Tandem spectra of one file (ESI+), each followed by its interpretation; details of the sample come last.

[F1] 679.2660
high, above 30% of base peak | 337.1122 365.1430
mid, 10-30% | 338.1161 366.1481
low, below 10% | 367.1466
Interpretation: Formula candidates: C33H43O15+ 0.12. Observed at 2.4 min.

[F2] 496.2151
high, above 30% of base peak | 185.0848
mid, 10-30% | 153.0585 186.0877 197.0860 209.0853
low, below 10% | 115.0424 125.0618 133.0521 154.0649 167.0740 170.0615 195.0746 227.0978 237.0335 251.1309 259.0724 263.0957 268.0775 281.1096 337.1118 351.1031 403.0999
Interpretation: Formula candidates: C28H34NO5S+ 0.16. Observed at 2.5 min.

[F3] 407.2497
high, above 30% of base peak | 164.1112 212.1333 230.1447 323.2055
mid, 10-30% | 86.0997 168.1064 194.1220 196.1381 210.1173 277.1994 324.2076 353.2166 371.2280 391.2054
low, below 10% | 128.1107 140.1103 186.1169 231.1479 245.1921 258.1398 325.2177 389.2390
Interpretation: Losses from the precursor: 2 H2O to 371.2280, 3 H2O to 353.2166. Observed at 2.7 min.

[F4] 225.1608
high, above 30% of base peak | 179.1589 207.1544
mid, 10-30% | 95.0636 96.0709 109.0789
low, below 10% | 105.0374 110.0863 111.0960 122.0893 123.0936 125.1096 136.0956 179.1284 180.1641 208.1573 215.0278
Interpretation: Ion formula C12H21N2O2+; adduct and structure open. This scan alone may not settle the call. Much of the strong signal is not assigned to this ion. Observed at 2.8 min.

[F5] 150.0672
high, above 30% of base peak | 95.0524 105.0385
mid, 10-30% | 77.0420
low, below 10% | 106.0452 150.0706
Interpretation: Ion C7H8N3O+, likely [M+H]+ of C7H7N3O; structure open. Much of the strong signal is not assigned to this ion. Observed at 2.9 min.

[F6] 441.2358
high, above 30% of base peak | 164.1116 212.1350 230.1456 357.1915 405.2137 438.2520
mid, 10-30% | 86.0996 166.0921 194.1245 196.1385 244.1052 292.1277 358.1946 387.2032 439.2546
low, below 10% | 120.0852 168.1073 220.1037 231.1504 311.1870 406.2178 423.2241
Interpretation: Losses from the precursor: 2 H2O to 405.2137, 3 H2O to 387.2032. Observed at 3.0 min.

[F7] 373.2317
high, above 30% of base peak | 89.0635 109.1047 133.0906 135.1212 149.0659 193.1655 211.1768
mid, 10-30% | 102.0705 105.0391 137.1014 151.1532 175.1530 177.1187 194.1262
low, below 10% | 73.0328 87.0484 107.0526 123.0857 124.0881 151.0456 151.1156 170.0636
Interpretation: Losses from the precursor: C6H10O5 to 211.1768, C6H12O6 to 193.1655. Observed at 3.6 min.

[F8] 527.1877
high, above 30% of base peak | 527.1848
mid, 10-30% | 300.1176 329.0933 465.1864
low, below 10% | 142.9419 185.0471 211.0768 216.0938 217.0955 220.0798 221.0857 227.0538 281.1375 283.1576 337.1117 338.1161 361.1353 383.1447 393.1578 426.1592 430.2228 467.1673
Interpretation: Formula candidates: C23H31N2O12+ 0.11. Losses from the precursor: C2H4O2 to 467.1673. Observed at 2.8 min.

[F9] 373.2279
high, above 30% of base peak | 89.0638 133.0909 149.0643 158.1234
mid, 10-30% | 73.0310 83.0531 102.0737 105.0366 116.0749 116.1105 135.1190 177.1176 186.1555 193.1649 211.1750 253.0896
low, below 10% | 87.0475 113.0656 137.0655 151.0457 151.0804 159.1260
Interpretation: Losses from the precursor: C6H10O5 to 211.1750, C6H12O6 to 193.1649. Observed at 3.6 min.

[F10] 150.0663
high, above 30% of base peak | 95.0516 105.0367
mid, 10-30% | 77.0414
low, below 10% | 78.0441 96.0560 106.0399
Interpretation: Ion C7H8N3O+, likely [M+H]+ of C7H7N3O; structure open. Much of the strong signal is not assigned to this ion. Observed at 2.2 min.

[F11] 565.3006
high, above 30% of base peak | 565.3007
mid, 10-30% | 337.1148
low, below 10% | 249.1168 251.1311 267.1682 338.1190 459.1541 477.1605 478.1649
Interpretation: Ion C26H41N6O8+, likely [M+H]+ of C26H40N6O8; structure open. This scan alone may not settle the call. Confidence 0.83. Observed at 3.2 min.
Peak assignments: 249.1168 = C8H17N4O5+; 251.1311 = C15H15N4+; 337.1148 = C14H17N4O6+; 565.3007 = precursor
Structure candidates for C26H40N6O8 [M+H]+, most likely first: CC(C)CC(NC(=O)CNC(=O)C(N)C(C)C)C(=O)NC(CC(N)=O)C(=O)NC(Cc1ccc(O)cc1)C(=O)O (in silico) (11%); other (89%)

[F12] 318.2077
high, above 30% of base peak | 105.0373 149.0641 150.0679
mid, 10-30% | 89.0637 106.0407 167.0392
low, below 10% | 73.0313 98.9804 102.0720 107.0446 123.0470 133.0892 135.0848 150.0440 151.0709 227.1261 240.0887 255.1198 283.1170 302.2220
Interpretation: Ion formula C19H28NO3+; adduct and structure open. Much of the strong signal is not assigned to this ion. Observed at 3.5 min.

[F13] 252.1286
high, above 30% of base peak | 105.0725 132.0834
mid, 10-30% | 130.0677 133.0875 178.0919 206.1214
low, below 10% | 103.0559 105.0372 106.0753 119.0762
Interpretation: Losses from the precursor: CH2O2 to 206.1214. Observed at 2.2 min.

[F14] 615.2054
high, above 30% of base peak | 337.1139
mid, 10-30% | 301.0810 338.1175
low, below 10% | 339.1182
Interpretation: Formula candidates: C29H36NaO13+ 0.35. Observed at 2.7 min.

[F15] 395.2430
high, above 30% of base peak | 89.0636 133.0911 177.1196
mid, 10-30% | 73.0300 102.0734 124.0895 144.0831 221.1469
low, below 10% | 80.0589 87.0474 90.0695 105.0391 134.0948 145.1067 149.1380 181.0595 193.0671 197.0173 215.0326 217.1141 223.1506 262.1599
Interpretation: Small ions: 149.1380 C5H17N4O+, 73.0300 C3H5O2+. Observed at 3.7 min.

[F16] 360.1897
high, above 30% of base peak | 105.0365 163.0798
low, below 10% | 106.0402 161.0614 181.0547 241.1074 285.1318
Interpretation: Tentative composition C19H26N3O4+. This ion alone may not settle the call. Much of the strong signal is not assigned to this ion. Observed at 2.9 min.

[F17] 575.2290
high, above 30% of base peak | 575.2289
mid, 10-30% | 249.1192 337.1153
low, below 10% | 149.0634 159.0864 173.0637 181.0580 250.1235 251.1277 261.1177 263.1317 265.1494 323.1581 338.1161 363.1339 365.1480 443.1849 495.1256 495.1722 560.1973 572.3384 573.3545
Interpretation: Tentative composition C31H36NaO9+. This scan alone may not settle the call. Observed at 3.3 min.

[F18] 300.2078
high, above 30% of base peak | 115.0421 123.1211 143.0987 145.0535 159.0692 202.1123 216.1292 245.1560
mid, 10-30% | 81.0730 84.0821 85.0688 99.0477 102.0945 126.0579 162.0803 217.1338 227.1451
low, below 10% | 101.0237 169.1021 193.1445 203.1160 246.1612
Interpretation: Formula candidates: C16H31NO2P+ 0.20. Small ions: 84.0821 C5H10N+. Observed at 2.9 min.

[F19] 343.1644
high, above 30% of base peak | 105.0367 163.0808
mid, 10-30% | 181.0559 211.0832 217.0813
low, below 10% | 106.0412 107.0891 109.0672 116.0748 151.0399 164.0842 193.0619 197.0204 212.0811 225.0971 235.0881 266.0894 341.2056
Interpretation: Tentative composition C19H23N2O4+. This scan alone may not settle the call. Much of the strong signal is not assigned to this ion. Observed at 3.1 min.

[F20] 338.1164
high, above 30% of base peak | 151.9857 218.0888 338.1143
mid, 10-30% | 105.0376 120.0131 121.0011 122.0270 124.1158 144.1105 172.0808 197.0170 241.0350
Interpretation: Formula candidates: C16H18F2N3OS+ 0.86. Top candidate: [M+H]+ of C16H17F2N3OS. Under C16H18F2N3OS+: assigned ions: 197.0170 C8H6FN2OS+, 105.0376 C4H9OS+. Observed at 2.6 min.

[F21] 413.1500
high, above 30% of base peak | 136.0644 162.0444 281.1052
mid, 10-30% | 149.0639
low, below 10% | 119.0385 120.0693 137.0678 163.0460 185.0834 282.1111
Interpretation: Likely metal adduct ion. Confidence 0.58. Observed at 2.3 min.

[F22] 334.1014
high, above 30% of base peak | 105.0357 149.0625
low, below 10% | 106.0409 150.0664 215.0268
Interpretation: Formula candidates: C16H17FN3O2S+ 0.12. Observed at 2.1 min.

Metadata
Species: Homo sapiens
Instrument: maXis
Preparation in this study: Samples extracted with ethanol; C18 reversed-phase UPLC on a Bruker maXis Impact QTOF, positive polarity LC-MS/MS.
Material: feces
Method: C18 RP-UPLC maXis Impact positive mode
Clinical group: healthy late preterm infant
Repository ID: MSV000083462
